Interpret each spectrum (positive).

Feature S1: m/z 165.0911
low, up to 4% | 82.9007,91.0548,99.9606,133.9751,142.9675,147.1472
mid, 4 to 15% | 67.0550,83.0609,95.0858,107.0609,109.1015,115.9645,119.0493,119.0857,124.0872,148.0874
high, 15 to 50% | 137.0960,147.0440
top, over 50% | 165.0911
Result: The ion is C10H13O2+. Eluted at 360 s.

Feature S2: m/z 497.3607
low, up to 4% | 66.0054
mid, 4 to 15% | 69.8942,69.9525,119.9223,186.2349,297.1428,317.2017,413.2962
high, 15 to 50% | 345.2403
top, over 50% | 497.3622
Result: Tentative composition C30H50NaO4+. A better scan would help confirm this. Eluted at 390 s.

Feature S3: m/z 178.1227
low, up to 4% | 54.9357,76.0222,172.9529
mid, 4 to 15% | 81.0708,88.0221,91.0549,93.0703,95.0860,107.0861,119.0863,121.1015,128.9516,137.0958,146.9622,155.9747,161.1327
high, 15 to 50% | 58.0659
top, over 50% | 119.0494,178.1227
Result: Likely formula C11H16NO ([M]+, ion C11H16NO+). Estimated probability 0.85. Eluted at 367 s.
Structure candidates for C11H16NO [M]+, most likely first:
(2-formylphenyl)methyl-trimethylazanium, C[N+](C)(C)Cc1ccccc1C=O (35%)
trimethyl(phenacyl)azanium, C[N+](C)(C)CC(=O)c1ccccc1 (14%)
(3-formylphenyl)methyl-trimethylazanium, C[N+](C)(C)Cc1cccc(C=O)c1 (12%)
(4-formylphenyl)methyl-trimethylazanium, C[N+](C)(C)Cc1ccc(C=O)cc1 (10%)
none of these (29%)
Peak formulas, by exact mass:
m/z 58.0659 C3H8N+
m/z 81.0708 C6H9+ (C5H7NO lost)
m/z 91.0549 C7H7+ (C4H9NO lost)
m/z 93.0703 C7H9+ (C4H7NO lost)
m/z 95.0860 C7H11+ (C4H5NO lost)
m/z 107.0861 C8H11+ (C3H5NO lost)
m/z 119.0494 C8H7O+ (C3H9N lost)
m/z 119.0863 C9H11+ (C2H5NO lost)
m/z 121.1015 C9H13+ (C2H3NO lost)
m/z 137.0958 C9H13O+ (C2H3N lost)
m/z 178.1227 C11H16NO+ precursor

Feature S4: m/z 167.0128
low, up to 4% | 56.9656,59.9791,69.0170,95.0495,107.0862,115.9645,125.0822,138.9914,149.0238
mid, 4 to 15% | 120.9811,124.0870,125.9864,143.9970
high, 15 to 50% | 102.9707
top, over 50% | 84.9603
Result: Reads as inorganic or metal-containing ion. Estimated probability 0.80. Eluted at 376 s.

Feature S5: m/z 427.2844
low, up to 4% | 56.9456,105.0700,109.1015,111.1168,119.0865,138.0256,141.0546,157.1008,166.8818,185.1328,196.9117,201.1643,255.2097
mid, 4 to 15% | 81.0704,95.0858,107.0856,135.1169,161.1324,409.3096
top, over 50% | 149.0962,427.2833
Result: Tentative composition C27H39O4+. Estimated probability 0.73. Eluted at 358 s.
Peak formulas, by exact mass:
m/z 81.0704 C6H9+
m/z 95.0858 C7H11+
m/z 105.0700 C8H9+
m/z 107.0856 C8H11+
m/z 109.1015 C8H13+
m/z 111.1168 C8H15+
m/z 119.0865 C9H11+
m/z 135.1169 C10H15+
m/z 141.0546 C7H9O3+
m/z 149.0962 C10H13O+
m/z 157.1008 C12H13+
m/z 161.1324 C12H17+
m/z 185.1328 C14H17+
m/z 201.1643 C15H21+
m/z 427.2833 C27H39O4+ precursor

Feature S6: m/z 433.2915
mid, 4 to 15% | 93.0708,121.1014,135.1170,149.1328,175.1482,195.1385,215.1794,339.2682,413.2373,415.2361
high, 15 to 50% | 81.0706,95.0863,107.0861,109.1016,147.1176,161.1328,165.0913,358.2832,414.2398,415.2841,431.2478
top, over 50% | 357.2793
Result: Tentative composition C24H42NaO5+. This ion alone may not settle the call. Estimated probability 0.55. Eluted at 345 s.
Peak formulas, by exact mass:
m/z 81.0706 C6H9+
m/z 93.0708 C7H9+
m/z 95.0863 C7H11+
m/z 107.0861 C8H11+
m/z 109.1016 C8H13+
m/z 121.1014 C9H13+
m/z 135.1170 C10H15+
m/z 147.1176 C11H15+
m/z 149.1328 C11H17+
m/z 161.1328 C12H17+
m/z 165.0913 C10H13O2+
m/z 175.1482 C13H19+
m/z 195.1385 C12H19O2+
m/z 215.1794 C16H23+
m/z 339.2682 C24H35O+ (H7NaO4 lost)
m/z 357.2793 C24H37O2+ (H5NaO3 lost)
m/z 415.2841 C24H40NaO4+ (H2O lost)

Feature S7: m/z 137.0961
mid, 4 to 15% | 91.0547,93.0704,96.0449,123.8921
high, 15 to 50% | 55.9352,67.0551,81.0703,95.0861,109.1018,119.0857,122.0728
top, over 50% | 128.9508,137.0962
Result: The ion is C9H13O+. Estimated probability 1.00. Eluted at 366 s.
Peak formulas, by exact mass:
m/z 67.0551 C5H7+ (C4H6O lost)
m/z 81.0703 C6H9+ (C3H4O lost)
m/z 91.0547 C7H7+ (C2H6O lost)
m/z 93.0704 C7H9+ (C2H4O lost)
m/z 95.0861 C7H11+ (C2H2O lost)
m/z 109.1018 C8H13+ (CO lost)
m/z 119.0857 C9H11+ (H2O lost)
m/z 122.0728 C8H10O+•
m/z 137.0962 C9H13O+ precursor

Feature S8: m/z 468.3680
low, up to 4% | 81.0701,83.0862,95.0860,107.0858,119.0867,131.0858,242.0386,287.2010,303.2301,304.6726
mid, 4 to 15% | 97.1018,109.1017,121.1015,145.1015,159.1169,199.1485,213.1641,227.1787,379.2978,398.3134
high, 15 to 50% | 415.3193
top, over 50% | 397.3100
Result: Likely trihydroxycholestanoic acid, CC(CCCC(C)C1CCC2C3C(O)CC4CC(O)CCC4(C)C3CC(O)C12C)C(=O)O or a close isomer (C27H46O5, [M+NH4]+). Class: Steroids and steroid derivatives. Estimated probability 0.77. Eluted at 350 s.
Structure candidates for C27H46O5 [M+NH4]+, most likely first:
trihydroxycholestanoic acid, CC(CCCC(C)C1CCC2C3C(O)CC4CC(O)CCC4(C)C3CC(O)C12C)C(=O)O (43%)
CCC1C(O)C2C(CC(O)C3(C)C(C(C)CC(C)C(=O)O)CCC23)C2(C)CCC(O)CC12 (9%)
3alpha,7alpha,24-trihydroxy-5beta-cholestan-26-oic acid, CC(CCC(O)C(C)C(=O)O)C1CCC2C3C(O)CC4CC(O)CCC4(C)C3CCC12C (6%)
1beta,3alpha,7alpha-trihydroxy-5beta-cholestan-26-oic acid, CC(CCCC(C)C1CCC2C3C(O)CC4CC(O)CC(O)C4(C)C3CCC12C)C(=O)O (5%)
CCCC1C(O)C2C(CC(O)C3(C)C(C(C)CCC(=O)O)CCC23)C2(C)CCC(O)CC12 (5%)
none of these (32%)
Peak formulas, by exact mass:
m/z 97.1018 C7H13+
m/z 109.1017 C8H13+
m/z 121.1015 C9H13+
m/z 145.1015 C11H13+
m/z 159.1169 C12H15+
m/z 199.1485 C15H19+
m/z 213.1641 C16H21+
m/z 397.3100 C27H41O2+ (H9NO3 lost)

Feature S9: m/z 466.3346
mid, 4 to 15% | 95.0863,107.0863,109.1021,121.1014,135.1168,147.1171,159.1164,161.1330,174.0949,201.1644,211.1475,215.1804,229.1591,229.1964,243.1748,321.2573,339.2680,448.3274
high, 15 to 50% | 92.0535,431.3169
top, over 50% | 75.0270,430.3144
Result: [M+H]+ of C27H47NO3S; a weak lead is CSCCNC(=O)CCC(C)C1CCC2C3CCC4CC(O)CCC4(C)C3CC(O)C12C or something close to it. Class: Steroids and steroid derivatives. Estimated probability 0.52. Eluted at 356 s.
Structure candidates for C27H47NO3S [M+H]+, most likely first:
CSCCNC(=O)CCC(C)C1CCC2C3CCC4CC(O)CCC4(C)C3CC(O)C12C (25%)
CSCCNC(=O)CCC(C)C1CCC2C3C(O)CC4CC(O)CCC4(C)C3CCC12C (19%)
none of these (56%)
Peak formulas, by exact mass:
m/z 75.0270 C3H7S+
m/z 92.0535 C3H10NS+
m/z 95.0863 C7H11+
m/z 107.0863 C8H11+
m/z 109.1021 C8H13+
m/z 121.1014 C9H13+
m/z 135.1168 C10H15+
m/z 147.1171 C11H15+
m/z 159.1164 C12H15+
m/z 161.1330 C12H17+
m/z 174.0949 C8H16NOS+
m/z 201.1644 C15H21+
m/z 215.1804 C16H23+
m/z 229.1591 C16H21O+
m/z 229.1964 C17H25+
m/z 243.1748 C17H23O+
m/z 321.2573 C24H33+
m/z 339.2680 C24H35O+
m/z 430.3144 C27H44NOS+ (2 H2O lost)

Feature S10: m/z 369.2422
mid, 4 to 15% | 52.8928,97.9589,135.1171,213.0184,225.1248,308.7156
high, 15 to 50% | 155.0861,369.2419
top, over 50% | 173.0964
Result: Tentative composition C24H33O3+. Estimated probability 0.79. Eluted at 356 s.
Structure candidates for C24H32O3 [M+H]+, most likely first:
CCC(=O)OC12CCC3(CC1)C1CCc4cc(OC)ccc4C1CCC23C (25%)
CCC1CC2C3CCC4=CC(=O)C=CC4(C)C3=CCC2(C)C1(C)C(=O)CO (14%)
COC(=O)CC1C(C)(C)CCCC1(C)C1=C(C)C(c2ccccc2)CC1=O (4%)
none of these (57%)
Peak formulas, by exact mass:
m/z 135.1171 C10H15+
m/z 155.0861 C12H11+
m/z 173.0964 C12H13O+
m/z 369.2419 C24H33O3+ precursor

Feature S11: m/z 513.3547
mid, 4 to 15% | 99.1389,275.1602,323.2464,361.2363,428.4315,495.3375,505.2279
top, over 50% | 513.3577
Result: Tentative composition C30H50NaO5+. A better scan would help confirm this. Eluted at 353 s.

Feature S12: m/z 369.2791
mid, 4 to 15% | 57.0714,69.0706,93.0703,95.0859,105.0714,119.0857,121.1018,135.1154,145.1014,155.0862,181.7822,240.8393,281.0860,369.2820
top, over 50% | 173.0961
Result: Tentative composition C25H37O2+. Estimated probability 0.70. Eluted at 356 s.
Structure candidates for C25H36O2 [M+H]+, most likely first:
Variecolin, C=C(C)C1CCC2(C)CCC3(C)CC4C(C)CC(=O)C4C(C=O)=CCC3C12 (20%)
C=CCCCCC1CC2C3CCc4cc(OC)ccc4C3CCC2(C)C1O (5%)
none of these (75%)
Peak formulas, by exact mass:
m/z 69.0706 C5H9+
m/z 93.0703 C7H9+
m/z 95.0859 C7H11+
m/z 119.0857 C9H11+
m/z 121.1018 C9H13+
m/z 145.1014 C11H13+
m/z 155.0862 C12H11+
m/z 173.0961 C12H13O+
m/z 369.2820 C25H37O2+ precursor

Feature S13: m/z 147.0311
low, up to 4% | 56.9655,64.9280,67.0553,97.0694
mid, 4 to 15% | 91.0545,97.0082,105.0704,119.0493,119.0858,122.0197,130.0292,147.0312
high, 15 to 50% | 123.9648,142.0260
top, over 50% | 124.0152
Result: Not annotated. Eluted at 340 s.

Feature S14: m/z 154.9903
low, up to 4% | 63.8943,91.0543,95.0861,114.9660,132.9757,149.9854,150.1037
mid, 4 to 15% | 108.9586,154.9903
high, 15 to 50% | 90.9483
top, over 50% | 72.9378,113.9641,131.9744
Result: Reads as inorganic or metal-containing ion. Estimated probability 0.80. Eluted at 360 s.

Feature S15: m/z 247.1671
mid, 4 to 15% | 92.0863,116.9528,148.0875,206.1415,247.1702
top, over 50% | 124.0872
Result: Possibly a dimer of the ion at 124.0872. By mass alone: 148.0875 C8H10N3+, 124.0872 C6H10N3+. Eluted at 371 s.

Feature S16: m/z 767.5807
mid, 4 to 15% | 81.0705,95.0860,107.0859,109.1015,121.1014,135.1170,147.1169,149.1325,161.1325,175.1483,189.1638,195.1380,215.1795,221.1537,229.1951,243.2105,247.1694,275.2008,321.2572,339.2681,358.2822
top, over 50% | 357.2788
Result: [M+H]+ of C48H78O7; a weak lead is CC(CCC(=O)OC1CCC2(C)C(CCC3C2CC(O)C2(C)C(C(C)CCC(=O)O)CCC32)C1)C1CCC2C3CCC4CC(O)CCC4(C)C3CC(O)C12C or something close to it. Class: Steroids and steroid derivatives. Estimated probability 0.51. Eluted at 344 s.
Peak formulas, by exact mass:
m/z 81.0705 C6H9+
m/z 95.0860 C7H11+
m/z 107.0859 C8H11+
m/z 109.1015 C8H13+
m/z 121.1014 C9H13+
m/z 135.1170 C10H15+
m/z 147.1169 C11H15+
m/z 149.1325 C11H17+
m/z 161.1325 C12H17+
m/z 175.1483 C13H19+
m/z 189.1638 C14H21+
m/z 195.1380 C12H19O2+
m/z 215.1795 C16H23+
m/z 221.1537 C14H21O2+
m/z 229.1951 C17H25+
m/z 243.2105 C18H27+
m/z 247.1694 C16H23O2+
m/z 275.2008 C18H27O2+
m/z 321.2572 C24H33+
m/z 339.2681 C24H35O+
m/z 357.2788 C24H37O2+

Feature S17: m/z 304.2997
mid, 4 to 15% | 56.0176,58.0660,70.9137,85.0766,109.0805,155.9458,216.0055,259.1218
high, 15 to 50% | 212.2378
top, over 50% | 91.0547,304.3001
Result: The ion is C21H38N+. Class: Benzene and substituted derivatives. A better scan would help confirm this. Estimated probability 0.98. Eluted at 372 s.
Peak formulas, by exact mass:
m/z 58.0660 C3H8N+
m/z 91.0547 C7H7+
m/z 212.2378 C14H30N+ (C7H8 lost)
m/z 304.3001 C21H38N+ precursor

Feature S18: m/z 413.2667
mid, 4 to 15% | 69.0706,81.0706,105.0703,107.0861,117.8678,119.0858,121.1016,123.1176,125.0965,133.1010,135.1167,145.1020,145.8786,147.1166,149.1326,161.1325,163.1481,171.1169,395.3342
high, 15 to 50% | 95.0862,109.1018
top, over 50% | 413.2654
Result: Likely formula C24H38O4 ([M+Na]+, ion C24H38NaO4+). Estimated probability 0.84. Eluted at 389 s.
Peak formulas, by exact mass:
m/z 69.0706 C5H9+
m/z 81.0706 C6H9+
m/z 95.0862 C7H11+
m/z 105.0703 C8H9+
m/z 107.0861 C8H11+
m/z 109.1018 C8H13+
m/z 119.0858 C9H11+
m/z 121.1016 C9H13+
m/z 123.1176 C9H15+
m/z 125.0965 C8H13O+
m/z 133.1010 C10H13+
m/z 135.1167 C10H15+
m/z 145.1020 C11H13+
m/z 147.1166 C11H15+
m/z 149.1326 C11H17+
m/z 161.1325 C12H17+
m/z 163.1481 C12H19+
m/z 171.1169 C13H15+
m/z 413.2654 C24H38NaO4+ precursor

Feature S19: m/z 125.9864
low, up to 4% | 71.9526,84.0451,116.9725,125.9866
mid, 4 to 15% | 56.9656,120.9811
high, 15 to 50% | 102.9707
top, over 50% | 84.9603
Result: Reads as calcium adduct ion (CaC3H4NO2+). Estimated probability 0.65. Eluted at 371 s.

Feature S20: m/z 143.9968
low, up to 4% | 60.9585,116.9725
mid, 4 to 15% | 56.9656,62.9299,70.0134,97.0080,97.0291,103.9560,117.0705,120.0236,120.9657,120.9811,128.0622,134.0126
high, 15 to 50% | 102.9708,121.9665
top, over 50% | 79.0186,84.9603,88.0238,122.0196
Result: By mass alone: 97.0291 C5H5O2+, 79.0186 C5H3O+. Eluted at 369 s.

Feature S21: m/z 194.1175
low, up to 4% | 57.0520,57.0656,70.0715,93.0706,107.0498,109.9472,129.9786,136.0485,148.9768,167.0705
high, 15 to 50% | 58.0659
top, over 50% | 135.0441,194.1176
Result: Tentatively (4-carboxyphenyl)methyl-trimethylazanium, C[N+](C)(C)Cc1ccc(C(=O)O)cc1 (C11H16NO2, [M]+). Estimated probability 0.57. Eluted at 382 s.
Structure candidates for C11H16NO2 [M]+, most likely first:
(4-carboxyphenyl)methyl-trimethylazanium, C[N+](C)(C)Cc1ccc(C(=O)O)cc1 (57%)
(3-carboxyphenyl)methyl-trimethylazanium, C[N+](C)(C)Cc1cccc(C(=O)O)c1 (6%)
none of these (37%)
Peak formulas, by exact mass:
m/z 58.0659 C3H8N+
m/z 107.0498 C7H7O+ (C4H9NO lost)
m/z 135.0441 C8H7O2+ (C3H9N lost)
m/z 194.1176 C11H16NO2+ precursor

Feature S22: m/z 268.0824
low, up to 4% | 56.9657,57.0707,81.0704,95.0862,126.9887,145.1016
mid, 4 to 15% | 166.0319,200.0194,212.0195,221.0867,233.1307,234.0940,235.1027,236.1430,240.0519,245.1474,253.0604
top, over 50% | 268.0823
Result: Losses from the precursor: C2H4 to 240.0519, C4H8 to 212.0195, C5H8 to 200.0194. By mass alone: 95.0862 C7H11+, 81.0704 C6H9+. Eluted at 351 s.

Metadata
Organism: Rattus norvegicus
MS platform: Q Exactive
Method: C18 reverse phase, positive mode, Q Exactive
Material: feces
Treatment: control diet
Extract: methanol-water methanol-water (1:1)
Strain: Sprague Dawley
Time: time point 4
Latitude and longitude as deposited: 42.06 N, 87.67 W
Sleep: sleep deprivation
Data set: ONR Primary - Stool and Plasma
